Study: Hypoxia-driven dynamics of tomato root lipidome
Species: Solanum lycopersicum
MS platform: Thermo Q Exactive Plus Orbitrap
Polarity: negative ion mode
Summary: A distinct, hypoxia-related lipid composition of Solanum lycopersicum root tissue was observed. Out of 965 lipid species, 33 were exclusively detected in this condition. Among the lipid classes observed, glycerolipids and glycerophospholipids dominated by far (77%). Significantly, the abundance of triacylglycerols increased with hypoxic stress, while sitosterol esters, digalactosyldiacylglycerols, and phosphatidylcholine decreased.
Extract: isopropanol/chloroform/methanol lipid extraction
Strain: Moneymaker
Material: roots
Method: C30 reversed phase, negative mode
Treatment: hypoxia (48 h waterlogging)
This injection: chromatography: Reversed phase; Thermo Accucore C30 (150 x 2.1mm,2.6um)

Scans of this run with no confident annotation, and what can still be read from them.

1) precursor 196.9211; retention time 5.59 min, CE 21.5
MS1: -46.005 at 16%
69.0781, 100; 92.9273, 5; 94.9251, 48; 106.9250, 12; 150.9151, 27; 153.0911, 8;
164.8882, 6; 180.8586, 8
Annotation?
Reads as inorganic or metal-containing ion.

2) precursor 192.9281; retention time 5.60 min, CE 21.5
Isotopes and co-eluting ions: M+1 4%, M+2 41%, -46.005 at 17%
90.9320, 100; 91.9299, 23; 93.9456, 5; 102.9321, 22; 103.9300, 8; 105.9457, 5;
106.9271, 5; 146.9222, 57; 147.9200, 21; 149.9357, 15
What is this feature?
Reads as inorganic or metal-containing ion.

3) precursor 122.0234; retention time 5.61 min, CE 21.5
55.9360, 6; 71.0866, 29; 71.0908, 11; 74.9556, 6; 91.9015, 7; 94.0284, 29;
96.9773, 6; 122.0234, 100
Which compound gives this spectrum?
Losses from the precursor: CO to 94.0284.

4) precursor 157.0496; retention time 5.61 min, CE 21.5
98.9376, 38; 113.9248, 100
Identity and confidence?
Reads as inorganic or metal-containing ion. The spectrum may be mixed.

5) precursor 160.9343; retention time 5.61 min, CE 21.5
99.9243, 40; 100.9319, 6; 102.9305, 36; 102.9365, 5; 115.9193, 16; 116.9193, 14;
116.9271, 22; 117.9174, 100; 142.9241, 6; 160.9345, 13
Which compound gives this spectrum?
Reads as inorganic or metal-containing ion. The spectrum may be mixed.

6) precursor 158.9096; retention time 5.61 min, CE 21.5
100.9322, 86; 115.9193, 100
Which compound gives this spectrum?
Reads as inorganic or metal-containing ion. The spectrum may be mixed.

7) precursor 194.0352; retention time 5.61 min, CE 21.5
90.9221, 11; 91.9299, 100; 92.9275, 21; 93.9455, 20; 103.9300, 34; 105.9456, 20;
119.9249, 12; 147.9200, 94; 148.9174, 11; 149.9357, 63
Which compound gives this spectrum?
Reads as inorganic or metal-containing ion. The spectrum may be mixed.

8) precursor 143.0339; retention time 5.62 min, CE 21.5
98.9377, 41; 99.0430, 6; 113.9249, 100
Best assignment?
Reads as inorganic or metal-containing ion. The spectrum may be mixed.
